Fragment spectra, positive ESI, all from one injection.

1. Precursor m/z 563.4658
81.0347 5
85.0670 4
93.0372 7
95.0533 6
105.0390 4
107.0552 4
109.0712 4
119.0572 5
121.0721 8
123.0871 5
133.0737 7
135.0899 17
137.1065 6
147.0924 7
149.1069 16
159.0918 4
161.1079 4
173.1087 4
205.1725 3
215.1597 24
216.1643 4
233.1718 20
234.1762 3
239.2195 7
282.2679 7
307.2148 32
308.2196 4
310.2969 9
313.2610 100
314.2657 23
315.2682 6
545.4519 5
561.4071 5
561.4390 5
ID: Fragments with one fitting formula: 149.1069 C9H13N2+. Formula candidates: C30H63N2O7+ (score 0.27, explains 36%). RT 9.6 min.

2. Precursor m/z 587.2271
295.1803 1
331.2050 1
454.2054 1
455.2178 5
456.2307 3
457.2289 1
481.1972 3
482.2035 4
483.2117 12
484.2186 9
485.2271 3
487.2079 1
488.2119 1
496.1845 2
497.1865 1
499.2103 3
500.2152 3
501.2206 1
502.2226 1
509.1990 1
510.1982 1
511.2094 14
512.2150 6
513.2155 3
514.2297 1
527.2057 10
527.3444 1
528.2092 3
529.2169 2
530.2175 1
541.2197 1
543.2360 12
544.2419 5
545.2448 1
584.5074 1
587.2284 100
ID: Neutral losses: CO2 to 543.2360, C2H4O2 to 527.2057. RT 7.7 min.

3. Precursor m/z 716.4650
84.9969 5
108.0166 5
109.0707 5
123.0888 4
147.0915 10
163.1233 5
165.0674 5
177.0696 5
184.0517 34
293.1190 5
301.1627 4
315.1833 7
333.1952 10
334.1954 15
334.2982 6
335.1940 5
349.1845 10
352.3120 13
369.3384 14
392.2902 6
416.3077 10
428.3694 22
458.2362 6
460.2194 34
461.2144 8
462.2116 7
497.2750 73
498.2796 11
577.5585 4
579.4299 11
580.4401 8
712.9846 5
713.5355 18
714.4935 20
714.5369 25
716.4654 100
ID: Fragments with one fitting formula: 163.1233 C10H15N2+, 147.0915 C9H11N2+. RT 10.1 min.

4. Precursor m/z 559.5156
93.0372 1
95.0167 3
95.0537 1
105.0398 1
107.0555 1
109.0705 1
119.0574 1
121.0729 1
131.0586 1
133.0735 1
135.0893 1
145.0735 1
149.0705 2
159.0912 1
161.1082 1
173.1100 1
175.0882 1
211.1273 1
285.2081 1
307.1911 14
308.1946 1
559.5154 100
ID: Fragments with one fitting formula: 159.0912 C10H11N2+, 149.0705 C8H9N2O+. RT 11.1 min.

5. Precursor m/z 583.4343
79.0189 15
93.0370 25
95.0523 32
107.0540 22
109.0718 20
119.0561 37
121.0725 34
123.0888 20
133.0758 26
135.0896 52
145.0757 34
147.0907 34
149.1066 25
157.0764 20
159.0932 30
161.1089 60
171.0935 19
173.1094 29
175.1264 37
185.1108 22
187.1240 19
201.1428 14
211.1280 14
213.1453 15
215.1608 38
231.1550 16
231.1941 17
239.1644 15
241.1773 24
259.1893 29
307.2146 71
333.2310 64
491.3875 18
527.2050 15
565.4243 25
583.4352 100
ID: Fragments with one fitting formula: 157.0764 C10H9N2+, 145.0757 C9H9N2+, 133.0758 C8H9N2+. RT 7.8 min.

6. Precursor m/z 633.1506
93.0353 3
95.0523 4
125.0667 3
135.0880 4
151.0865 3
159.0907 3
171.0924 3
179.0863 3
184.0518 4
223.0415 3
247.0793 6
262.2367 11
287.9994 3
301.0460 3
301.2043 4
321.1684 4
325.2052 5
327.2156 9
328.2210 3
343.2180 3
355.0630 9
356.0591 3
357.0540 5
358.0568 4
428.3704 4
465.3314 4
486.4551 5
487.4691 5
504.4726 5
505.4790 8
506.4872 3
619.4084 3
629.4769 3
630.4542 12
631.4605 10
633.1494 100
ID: Fragments with one fitting formula: 151.0865 C8H11N2O+. RT 8.6 min.

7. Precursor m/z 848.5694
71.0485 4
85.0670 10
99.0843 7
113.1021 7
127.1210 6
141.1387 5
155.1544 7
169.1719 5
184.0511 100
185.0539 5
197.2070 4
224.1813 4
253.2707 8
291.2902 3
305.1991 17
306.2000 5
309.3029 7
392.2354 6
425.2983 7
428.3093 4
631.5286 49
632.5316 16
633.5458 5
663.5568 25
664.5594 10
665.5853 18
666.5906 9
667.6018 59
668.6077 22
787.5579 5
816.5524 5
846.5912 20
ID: Fragments with one fitting formula: 155.1544 C9H19N2+, 141.1387 C8H17N2+. RT 9.5 min.

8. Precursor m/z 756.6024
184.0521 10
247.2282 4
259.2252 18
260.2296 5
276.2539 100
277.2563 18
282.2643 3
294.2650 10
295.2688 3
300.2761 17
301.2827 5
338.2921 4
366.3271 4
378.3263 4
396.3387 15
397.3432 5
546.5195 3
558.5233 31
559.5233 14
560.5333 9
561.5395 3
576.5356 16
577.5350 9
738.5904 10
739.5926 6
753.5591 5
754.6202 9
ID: Neutral losses: H2O to 738.5904, C6H12O6 to 576.5356. RT 9.9 min.

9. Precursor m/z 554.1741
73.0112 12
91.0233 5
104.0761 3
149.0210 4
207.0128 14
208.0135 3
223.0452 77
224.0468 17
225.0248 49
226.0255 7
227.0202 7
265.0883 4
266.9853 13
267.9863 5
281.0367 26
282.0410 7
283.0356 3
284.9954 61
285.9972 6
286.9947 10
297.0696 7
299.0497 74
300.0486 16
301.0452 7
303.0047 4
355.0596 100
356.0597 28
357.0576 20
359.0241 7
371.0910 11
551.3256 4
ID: Unassigned. RT 7.8 min.

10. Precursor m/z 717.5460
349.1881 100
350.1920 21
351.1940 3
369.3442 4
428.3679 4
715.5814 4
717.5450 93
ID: Formula candidates: C39H77N2O7S+ (score 0.53, explains 65%). RT 10.9 min.

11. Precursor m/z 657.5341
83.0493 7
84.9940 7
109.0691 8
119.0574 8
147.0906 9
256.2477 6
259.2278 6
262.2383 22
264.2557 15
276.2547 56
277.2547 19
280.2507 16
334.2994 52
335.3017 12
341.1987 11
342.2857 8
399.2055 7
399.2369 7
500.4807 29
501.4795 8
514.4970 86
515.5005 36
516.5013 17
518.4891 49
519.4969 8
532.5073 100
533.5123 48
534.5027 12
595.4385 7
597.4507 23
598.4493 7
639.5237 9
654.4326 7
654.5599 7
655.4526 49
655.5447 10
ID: Fragments with one fitting formula: 83.0493 C5H7O+. RT 9.5 min.

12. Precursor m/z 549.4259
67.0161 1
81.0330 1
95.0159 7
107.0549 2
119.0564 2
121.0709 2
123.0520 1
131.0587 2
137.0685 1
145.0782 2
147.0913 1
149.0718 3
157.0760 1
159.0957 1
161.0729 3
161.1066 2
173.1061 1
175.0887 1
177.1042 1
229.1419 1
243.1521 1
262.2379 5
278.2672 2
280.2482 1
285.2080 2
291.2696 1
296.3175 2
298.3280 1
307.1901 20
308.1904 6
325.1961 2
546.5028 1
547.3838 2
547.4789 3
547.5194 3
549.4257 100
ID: Fragments with one fitting formula: 157.0760 C10H9N2+, 147.0913 C9H11N2+. RT 10.8 min.

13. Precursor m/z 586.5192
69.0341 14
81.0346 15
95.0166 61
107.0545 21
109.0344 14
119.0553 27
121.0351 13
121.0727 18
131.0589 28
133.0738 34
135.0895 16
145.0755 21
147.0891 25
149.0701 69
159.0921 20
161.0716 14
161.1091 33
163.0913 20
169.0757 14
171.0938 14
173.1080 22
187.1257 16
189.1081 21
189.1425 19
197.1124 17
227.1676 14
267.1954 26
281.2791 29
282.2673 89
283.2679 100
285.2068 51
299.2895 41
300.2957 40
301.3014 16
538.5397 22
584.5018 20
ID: Fragments with one fitting formula: 159.0921 C10H11N2+, 145.0755 C9H9N2+, 69.0341 C4H5O+. Commonly read as 159.0921 (tryptophan immonium), though other structures fit. RT 11.1 min.

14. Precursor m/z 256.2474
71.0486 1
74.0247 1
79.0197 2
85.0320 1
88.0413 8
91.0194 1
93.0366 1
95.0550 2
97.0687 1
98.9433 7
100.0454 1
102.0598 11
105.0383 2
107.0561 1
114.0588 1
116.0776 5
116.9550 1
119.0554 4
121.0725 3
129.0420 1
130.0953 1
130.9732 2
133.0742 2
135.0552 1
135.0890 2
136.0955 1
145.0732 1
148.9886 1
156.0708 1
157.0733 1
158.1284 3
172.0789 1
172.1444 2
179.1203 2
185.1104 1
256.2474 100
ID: No confident match or formula. RT 6.9 min.

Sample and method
Organism or sample type: Sarcophyton glaucum
Mass spectrometer: maXis
Setting: marine, 5-30 m depth
Extract: dichloromethane-methanol (1:1)
Method: C18 reverse phase, ESI positive, maXis
Material: soft coral, dried
Title: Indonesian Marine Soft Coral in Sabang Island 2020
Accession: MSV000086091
